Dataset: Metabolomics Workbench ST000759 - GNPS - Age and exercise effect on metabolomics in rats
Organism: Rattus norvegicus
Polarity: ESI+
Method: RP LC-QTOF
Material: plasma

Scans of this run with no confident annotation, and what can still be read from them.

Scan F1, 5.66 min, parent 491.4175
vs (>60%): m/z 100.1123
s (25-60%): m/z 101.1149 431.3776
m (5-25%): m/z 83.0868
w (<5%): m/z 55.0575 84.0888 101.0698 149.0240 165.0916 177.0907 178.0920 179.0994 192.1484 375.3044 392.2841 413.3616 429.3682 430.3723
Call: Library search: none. No confident formula. By mass alone: 100.1123 C6H14N+, 83.0868 C6H11+.

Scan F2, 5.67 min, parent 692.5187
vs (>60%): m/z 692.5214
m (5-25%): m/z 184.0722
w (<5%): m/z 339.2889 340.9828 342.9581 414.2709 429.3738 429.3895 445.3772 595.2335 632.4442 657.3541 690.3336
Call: A weak lead: PC 29:0, C37H74NO8P, [M+H]+. A better scan would help confirm this.

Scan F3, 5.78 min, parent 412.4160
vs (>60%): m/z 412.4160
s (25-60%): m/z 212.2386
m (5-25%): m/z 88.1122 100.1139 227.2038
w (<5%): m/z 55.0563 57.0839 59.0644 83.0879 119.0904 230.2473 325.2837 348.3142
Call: Ion formula probably C26H54NO2+. This spectrum alone may not be enough to confirm it.
Candidates for C26H53NO2 [M+H]+, with the chance of each: N-dodecyl-N-(2-hydroxyethyl)dodecanamide, CCCCCCCCCCCCN(CCO)C(=O)CCCCCCCCCCC 0.10; CCCCCCCCCCCCNCCOC(=O)CCCCCCCCCCC (in silico) 0.03; other 0.87

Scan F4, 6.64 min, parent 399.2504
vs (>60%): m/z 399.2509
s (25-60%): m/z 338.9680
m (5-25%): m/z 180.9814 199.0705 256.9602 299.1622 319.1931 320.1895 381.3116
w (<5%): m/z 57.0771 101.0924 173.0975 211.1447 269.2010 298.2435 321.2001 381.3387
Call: Ion formula probably C18H40O7P+.

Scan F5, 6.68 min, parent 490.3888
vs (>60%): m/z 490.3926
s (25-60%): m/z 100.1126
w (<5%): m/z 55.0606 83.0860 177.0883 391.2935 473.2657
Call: Assigned ions: 100.1126 C6H14N+, 83.0860 C6H11+. C30H52NO4+; most likely C30H51NO4 as [M+H]+. No structure assigned.

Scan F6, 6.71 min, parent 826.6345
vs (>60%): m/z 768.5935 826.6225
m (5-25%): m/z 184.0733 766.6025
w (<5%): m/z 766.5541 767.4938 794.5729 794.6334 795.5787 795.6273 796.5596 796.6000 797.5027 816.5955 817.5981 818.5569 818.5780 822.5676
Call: Ion formula probably C45H90NNaO8P+. This ion alone may not settle the call.

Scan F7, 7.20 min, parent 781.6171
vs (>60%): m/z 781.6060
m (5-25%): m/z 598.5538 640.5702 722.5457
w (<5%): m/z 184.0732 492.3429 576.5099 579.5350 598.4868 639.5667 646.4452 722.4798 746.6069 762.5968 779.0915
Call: Main product ions: 722.5457 C40H78NNaO6P+, 640.5702 C42H74NO3+. C43H87N2NaO6P+; most likely C43H87N2O6P as [M+Na]+. No structure assigned.

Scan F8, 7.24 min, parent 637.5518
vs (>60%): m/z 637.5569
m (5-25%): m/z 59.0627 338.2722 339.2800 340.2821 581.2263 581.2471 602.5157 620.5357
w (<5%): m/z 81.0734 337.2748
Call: Ion formula probably C38H73N2O5+. This ion alone may not settle the call.

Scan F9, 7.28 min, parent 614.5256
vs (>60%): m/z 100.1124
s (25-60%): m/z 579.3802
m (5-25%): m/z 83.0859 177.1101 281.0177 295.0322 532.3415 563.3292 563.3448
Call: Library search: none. No confident formula. By mass alone: 100.1124 C6H14N+, 83.0859 C6H11+.

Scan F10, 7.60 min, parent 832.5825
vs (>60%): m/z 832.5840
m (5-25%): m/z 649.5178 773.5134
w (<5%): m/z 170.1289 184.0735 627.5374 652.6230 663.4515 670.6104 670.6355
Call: Assigned ions: 773.5134 C43H75NaO8P+, 627.5374 C41H71O4+. C46H84NNaO8P+; most likely C46H84NO8P as [M+Na]+. No structure assigned.

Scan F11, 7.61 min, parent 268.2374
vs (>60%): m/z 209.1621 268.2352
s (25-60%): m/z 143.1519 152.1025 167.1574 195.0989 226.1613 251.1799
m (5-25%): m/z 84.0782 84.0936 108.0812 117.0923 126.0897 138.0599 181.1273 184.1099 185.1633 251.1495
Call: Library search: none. No confident formula. Mass differences fit C3H9N to 209.1621. By mass alone: 108.0812 C7H10N+.

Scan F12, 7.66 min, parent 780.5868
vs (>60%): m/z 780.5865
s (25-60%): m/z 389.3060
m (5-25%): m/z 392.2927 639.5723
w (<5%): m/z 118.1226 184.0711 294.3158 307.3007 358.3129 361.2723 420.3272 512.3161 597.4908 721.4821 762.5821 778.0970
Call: Main product ions: 639.5723 C43H75O3+, 389.3060 C25H41O3+, 118.1226 C6H16NO+. A weak lead: PE O-40:5, C45H82NO7P, [M+H]+.

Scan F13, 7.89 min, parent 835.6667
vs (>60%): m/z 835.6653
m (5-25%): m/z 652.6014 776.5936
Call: [M+Na]+ of SM 42:2;O2, C47H93N2O6P.

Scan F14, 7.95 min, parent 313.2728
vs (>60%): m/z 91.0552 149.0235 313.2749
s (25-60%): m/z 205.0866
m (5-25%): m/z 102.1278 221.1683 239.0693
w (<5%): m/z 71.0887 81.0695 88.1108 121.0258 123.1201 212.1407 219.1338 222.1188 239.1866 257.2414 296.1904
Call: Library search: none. No confident formula. By mass alone: 102.1278 C6H16N+, 91.0552 C7H7+. Commonly read as 91.0552 (benzyl or tropylium), though other structures fit.

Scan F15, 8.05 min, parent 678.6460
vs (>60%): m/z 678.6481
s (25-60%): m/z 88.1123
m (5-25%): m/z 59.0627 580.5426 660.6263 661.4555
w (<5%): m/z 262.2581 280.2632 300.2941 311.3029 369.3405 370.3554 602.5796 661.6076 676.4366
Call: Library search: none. Ranked ion formulas (unconfirmed): C43H84NO4+, score 0.19. By mass alone: 88.1123 C5H14N+.

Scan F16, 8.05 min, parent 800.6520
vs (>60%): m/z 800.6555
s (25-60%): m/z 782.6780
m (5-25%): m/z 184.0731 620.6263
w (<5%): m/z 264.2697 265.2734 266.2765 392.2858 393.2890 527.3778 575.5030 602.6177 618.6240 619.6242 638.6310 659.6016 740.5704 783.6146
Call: Assigned ions: 659.6016 C43H79O4+, 264.2697 C18H34N+, 184.0731 C5H15NO4P+. Ion formula probably C46H91NO7P+.

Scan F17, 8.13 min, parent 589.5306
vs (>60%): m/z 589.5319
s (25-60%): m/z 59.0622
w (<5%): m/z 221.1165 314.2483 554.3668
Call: Composition C37H69N2O3+; not identified further. This ion alone may not settle the call.

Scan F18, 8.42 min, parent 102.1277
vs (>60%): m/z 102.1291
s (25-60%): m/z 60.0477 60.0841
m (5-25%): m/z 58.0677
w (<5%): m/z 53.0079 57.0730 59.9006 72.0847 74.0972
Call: Ion formula probably C6H16N+.

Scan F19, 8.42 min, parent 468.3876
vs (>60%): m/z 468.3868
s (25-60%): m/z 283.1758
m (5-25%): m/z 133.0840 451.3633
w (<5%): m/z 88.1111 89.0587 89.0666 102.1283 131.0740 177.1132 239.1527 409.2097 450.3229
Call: C24H54NO7+; most likely C24H50O7 as [M+NH4]+. No structure assigned. A better scan would help confirm this.
Candidates for C24H50O7 [M+NH4]+, with the chance of each: Hexaethylene glycol monododecyl ether, CCCCCCCCCCCCOCCOCCOCCOCCOCCOCCO 0.32; CCCCCCCCCCC(C)OCCOCCOCCOCCOCCOCCO (in silico) 0.03; other 0.65

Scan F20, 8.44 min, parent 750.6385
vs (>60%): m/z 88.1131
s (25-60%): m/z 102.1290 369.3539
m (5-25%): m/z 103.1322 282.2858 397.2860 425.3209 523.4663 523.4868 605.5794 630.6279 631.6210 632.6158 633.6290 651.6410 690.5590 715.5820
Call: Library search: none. No confident formula. By mass alone: 102.1290 C6H16N+, 88.1131 C5H14N+.

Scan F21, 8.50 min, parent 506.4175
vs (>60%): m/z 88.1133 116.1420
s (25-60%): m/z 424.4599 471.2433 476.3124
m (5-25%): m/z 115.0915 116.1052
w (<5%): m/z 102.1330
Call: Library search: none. No confident formula. By mass alone: 116.1420 C7H18N+, 88.1133 C5H14N+.

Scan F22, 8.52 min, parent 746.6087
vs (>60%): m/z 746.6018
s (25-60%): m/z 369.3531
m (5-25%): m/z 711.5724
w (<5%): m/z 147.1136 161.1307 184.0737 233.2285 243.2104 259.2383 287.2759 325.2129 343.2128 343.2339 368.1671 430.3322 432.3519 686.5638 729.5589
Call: Assigned ions: 711.5724 C49H75O3+, 369.3531 C27H45+. Probably CE 22:6;O2, C49H76O4, as [M+NH4]+.

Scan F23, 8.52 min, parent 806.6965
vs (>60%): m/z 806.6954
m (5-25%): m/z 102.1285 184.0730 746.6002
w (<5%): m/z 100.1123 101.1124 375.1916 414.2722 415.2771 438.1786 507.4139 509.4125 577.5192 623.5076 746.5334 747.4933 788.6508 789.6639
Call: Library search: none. No confident formula. Mass differences fit NH3 to 789.6639. By mass alone: 102.1285 C6H16N+, 100.1123 C6H14N+.

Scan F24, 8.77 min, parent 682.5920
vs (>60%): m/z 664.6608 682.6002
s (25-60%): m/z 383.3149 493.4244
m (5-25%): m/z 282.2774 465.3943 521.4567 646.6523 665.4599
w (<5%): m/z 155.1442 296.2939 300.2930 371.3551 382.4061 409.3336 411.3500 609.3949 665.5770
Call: Assigned ions: 521.4567 C33H61O4+, 493.4244 C31H57O4+, 465.3943 C29H53O4+, 383.3149 C23H43O4+. Composition C41H80NO6+; not identified further. Likely class: Glycerolipids.

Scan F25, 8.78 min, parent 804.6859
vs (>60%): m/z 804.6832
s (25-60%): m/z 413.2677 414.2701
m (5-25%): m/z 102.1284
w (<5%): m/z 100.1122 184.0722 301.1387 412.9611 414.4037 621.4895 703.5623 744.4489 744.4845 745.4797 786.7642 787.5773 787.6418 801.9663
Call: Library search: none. No confident formula. By mass alone: 102.1284 C6H16N+, 100.1122 C6H14N+.
